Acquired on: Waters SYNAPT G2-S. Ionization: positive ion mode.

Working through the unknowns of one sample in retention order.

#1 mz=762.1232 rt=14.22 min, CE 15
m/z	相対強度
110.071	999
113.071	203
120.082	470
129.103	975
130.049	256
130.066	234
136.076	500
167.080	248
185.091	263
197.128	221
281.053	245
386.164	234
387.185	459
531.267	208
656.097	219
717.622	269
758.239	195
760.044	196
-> By mass alone: 130.066 C9H8N+, 129.103 C6H13N2O+, 120.082 C8H10N+, 113.071 C5H9N2O+. Commonly read as 130.066 (indole methylene), 120.082 (phenylalanine immonium), though other structures fit. The spectrum may be mixed.

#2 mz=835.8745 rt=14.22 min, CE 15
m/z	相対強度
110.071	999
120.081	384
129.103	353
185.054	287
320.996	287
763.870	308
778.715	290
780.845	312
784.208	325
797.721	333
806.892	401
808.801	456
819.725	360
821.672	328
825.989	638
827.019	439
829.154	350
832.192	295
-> By mass alone: 129.103 C6H13N2O+, 120.081 C8H10N+. Commonly read as 120.081 (phenylalanine immonium), though other structures fit. The spectrum may be mixed.

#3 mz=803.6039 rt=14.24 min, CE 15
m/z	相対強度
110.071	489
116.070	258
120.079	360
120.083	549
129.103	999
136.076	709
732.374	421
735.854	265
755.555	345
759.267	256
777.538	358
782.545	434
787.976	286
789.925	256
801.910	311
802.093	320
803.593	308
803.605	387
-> By mass alone: 129.103 C6H13N2O+, 116.070 C5H10NO2+. The spectrum may be mixed.
